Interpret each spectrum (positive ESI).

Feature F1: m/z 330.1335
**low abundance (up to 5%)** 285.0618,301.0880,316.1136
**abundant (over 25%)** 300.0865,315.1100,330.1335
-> Not annotated. Elutes at 5.0 min.

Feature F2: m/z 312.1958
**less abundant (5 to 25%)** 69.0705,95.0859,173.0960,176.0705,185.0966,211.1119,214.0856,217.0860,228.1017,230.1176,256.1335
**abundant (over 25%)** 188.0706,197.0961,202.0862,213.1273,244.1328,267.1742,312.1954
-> By mass alone: 95.0859 C7H11+, 69.0705 C5H9+. Elutes at 5.0 min.

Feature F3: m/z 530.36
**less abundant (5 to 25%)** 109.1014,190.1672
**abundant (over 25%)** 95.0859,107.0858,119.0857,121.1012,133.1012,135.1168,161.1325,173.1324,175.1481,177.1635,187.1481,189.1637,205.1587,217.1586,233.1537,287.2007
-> By mass alone: 173.1324 C13H17+, 161.1325 C12H17+, 119.0857 C9H11+, 109.1014 C8H13+, 107.0858 C8H11+, 95.0859 C7H11+. Elutes at 5.0 min.

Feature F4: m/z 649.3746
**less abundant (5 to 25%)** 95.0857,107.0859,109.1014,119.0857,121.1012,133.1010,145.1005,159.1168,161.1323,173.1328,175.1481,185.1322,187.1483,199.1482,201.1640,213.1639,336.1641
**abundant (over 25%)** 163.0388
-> By mass alone: 173.1328 C13H17+, 161.1323 C12H17+, 159.1168 C12H15+, 119.0857 C9H11+, 109.1014 C8H13+, 107.0859 C8H11+, 95.0857 C7H11+. Elutes at 5.0 min.

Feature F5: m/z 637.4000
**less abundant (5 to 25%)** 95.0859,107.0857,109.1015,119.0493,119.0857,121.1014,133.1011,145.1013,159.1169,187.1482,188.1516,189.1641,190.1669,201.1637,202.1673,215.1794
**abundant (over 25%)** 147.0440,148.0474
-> Ion formula probably C39H55O7+. What was isolated is the M+2 isotope of that ion. Elutes at 5.1 min.

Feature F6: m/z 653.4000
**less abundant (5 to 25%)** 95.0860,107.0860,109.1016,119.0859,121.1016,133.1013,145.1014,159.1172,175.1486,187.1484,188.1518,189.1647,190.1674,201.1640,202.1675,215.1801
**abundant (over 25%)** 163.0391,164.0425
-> By mass alone: 159.1172 C12H15+, 119.0859 C9H11+, 109.1016 C8H13+, 107.0860 C8H11+, 95.0860 C7H11+. Elutes at 5.3 min.

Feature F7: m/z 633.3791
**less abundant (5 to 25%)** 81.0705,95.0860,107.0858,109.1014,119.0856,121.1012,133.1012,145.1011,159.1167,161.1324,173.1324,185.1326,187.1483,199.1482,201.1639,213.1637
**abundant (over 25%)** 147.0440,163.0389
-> By mass alone: 173.1324 C13H17+, 161.1324 C12H17+, 159.1167 C12H15+, 119.0856 C9H11+, 109.1014 C8H13+, 107.0858 C8H11+, 95.0860 C7H11+, 81.0705 C6H9+. Elutes at 5.3 min.

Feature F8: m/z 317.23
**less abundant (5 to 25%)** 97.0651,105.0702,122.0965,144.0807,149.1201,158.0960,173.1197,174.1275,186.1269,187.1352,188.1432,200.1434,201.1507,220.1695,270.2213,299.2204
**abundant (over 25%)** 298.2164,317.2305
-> Ion formula probably C20H30NO2+. What was isolated is the M+1 isotope of that ion. Elutes at 5.3 min.

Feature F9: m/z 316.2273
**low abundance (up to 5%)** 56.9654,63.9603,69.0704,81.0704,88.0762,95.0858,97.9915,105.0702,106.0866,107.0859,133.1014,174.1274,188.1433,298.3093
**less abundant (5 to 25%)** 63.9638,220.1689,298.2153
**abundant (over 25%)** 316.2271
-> By mass alone: 174.1274 C12H16N+, 107.0859 C8H11+, 106.0866 C4H12NO2+, 105.0702 C8H9+, 95.0858 C7H11+, 88.0762 C4H10NO+, 81.0704 C6H9+, 69.0704 C5H9+. Elutes at 5.4 min.

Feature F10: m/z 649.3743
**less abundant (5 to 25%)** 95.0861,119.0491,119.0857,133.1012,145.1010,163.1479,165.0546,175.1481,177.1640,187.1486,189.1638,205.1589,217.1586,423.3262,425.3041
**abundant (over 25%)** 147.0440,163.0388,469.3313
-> By mass alone: 163.1479 C12H19+, 119.0857 C9H11+, 95.0861 C7H11+. Elutes at 5.4 min.

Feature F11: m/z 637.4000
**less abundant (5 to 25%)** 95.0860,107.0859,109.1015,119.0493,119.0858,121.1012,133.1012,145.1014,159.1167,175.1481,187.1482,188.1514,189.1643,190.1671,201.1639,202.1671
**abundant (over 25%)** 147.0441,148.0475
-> Likely formula C39H54O7 ([M+H]+, ion C39H55O7+). What was isolated is the M+2 isotope of that ion. Elutes at 5.6 min.

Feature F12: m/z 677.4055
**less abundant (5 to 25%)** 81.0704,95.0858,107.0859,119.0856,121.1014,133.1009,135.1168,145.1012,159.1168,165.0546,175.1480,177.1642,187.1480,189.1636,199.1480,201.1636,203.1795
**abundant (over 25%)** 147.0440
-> By mass alone: 159.1168 C12H15+, 119.0856 C9H11+, 107.0859 C8H11+, 95.0858 C7H11+, 81.0704 C6H9+. Elutes at 5.7 min.

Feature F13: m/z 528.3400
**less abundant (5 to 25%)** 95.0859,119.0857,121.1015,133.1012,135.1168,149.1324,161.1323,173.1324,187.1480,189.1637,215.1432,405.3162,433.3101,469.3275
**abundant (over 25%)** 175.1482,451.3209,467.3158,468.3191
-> Likely formula C32H46O6 ([M+H]+, ion C32H47O6+). What was isolated is the M+1 isotope of that ion. Elutes at 5.8 min.

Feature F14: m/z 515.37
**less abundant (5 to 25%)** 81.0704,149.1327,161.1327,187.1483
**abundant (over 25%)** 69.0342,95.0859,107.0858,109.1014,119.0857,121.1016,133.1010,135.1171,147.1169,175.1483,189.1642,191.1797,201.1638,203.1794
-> By mass alone: 161.1327 C12H17+, 149.1327 C11H17+, 119.0857 C9H11+, 109.1014 C8H13+, 107.0858 C8H11+, 95.0859 C7H11+, 81.0704 C6H9+, 69.0342 C4H5O+. Elutes at 5.9 min.

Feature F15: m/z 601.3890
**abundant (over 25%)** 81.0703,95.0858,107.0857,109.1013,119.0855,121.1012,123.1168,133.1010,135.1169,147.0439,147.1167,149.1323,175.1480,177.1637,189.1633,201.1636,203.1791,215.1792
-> By mass alone: 149.1323 C11H17+, 123.1168 C9H15+, 119.0855 C9H11+, 109.1013 C8H13+, 107.0857 C8H11+, 95.0858 C7H11+, 81.0703 C6H9+. Elutes at 5.9 min.

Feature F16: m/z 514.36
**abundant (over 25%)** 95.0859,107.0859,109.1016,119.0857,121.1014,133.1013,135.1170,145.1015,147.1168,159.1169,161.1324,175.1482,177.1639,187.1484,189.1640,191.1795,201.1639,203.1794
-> By mass alone: 161.1324 C12H17+, 159.1169 C12H15+, 119.0857 C9H11+, 109.1016 C8H13+, 107.0859 C8H11+, 95.0859 C7H11+. Elutes at 5.9 min.

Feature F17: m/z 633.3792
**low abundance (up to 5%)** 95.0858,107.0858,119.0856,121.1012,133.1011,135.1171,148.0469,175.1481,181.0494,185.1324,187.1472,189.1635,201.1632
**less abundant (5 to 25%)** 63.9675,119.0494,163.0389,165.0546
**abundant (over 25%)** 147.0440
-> Unknown. Elutes at 6.0 min.

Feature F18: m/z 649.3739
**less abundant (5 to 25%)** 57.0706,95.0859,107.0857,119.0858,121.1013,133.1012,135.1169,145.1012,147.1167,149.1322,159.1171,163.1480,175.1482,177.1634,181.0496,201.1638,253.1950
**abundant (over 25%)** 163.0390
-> By mass alone: 163.1480 C12H19+, 159.1171 C12H15+, 149.1322 C11H17+, 119.0858 C9H11+, 107.0857 C8H11+, 95.0859 C7H11+, 57.0706 C4H9+. Elutes at 6.1 min.

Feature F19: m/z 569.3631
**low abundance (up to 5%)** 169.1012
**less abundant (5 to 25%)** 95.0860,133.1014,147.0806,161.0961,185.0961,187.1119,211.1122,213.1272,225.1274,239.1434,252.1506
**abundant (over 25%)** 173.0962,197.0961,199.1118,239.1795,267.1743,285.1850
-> By mass alone: 95.0860 C7H11+. Elutes at 6.1 min.

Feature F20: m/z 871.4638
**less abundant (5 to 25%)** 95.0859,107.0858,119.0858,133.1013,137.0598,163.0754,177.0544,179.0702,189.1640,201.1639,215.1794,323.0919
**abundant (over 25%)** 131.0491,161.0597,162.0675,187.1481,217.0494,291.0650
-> By mass alone: 119.0858 C9H11+, 107.0858 C8H11+, 95.0859 C7H11+. Elutes at 6.1 min.

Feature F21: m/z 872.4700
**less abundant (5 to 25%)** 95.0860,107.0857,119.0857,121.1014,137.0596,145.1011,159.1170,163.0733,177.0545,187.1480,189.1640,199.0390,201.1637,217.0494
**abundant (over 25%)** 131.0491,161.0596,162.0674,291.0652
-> By mass alone: 159.1170 C12H15+, 119.0857 C9H11+, 107.0857 C8H11+, 95.0860 C7H11+. Elutes at 6.1 min.

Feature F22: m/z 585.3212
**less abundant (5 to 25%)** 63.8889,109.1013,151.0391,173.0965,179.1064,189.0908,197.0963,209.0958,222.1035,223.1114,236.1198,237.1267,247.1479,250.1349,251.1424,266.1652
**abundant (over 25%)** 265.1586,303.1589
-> By mass alone: 109.1013 C8H13+. Elutes at 6.3 min.

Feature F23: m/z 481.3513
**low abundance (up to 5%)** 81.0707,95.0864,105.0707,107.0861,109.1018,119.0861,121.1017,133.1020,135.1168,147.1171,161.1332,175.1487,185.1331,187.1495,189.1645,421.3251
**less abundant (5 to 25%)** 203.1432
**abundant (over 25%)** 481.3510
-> By mass alone: 161.1332 C12H17+, 119.0861 C9H11+, 109.1018 C8H13+, 107.0861 C8H11+. Elutes at 6.3 min.

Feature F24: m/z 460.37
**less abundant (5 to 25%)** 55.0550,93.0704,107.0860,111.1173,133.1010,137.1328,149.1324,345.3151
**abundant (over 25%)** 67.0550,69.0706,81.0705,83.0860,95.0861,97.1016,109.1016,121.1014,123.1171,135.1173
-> By mass alone: 149.1324 C11H17+, 137.1328 C10H17+, 123.1171 C9H15+, 111.1173 C8H15+, 109.1016 C8H13+, 107.0860 C8H11+, 97.1016 C7H13+, 95.0861 C7H11+, 93.0704 C7H9+, 83.0860 C6H11+, 81.0705 C6H9+, 69.0706 C5H9+, 67.0550 C5H7+. Elutes at 6.3 min.

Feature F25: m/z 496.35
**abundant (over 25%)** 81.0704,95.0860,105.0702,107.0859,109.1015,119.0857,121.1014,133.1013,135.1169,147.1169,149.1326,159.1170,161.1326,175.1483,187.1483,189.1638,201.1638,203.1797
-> By mass alone: 161.1326 C12H17+, 159.1170 C12H15+, 149.1326 C11H17+, 119.0857 C9H11+, 109.1015 C8H13+, 107.0859 C8H11+, 105.0702 C8H9+, 95.0860 C7H11+, 81.0704 C6H9+. Elutes at 6.4 min.

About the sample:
Organism or sample type: Euphorbiaceae
Acquired on: Q-Exactive Plus
Preparation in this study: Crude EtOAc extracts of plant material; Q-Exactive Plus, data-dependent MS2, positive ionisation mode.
Study design: A collection of crude ethyl acetate extracts from New Caledonian Euphorbiaceae plant species, profiled by untargeted LC-MS/MS for natural product discovery and molecular networking. Each run is a different plant sample, so there is no designed comparison between conditions.
Setting: New Caledonia
Material: plant crude extract
Method: Q-Exactive Plus, ddMS2, positive mode
Extract: ethyl acetate
Title: New Caledonian Euphorbiaceae part1
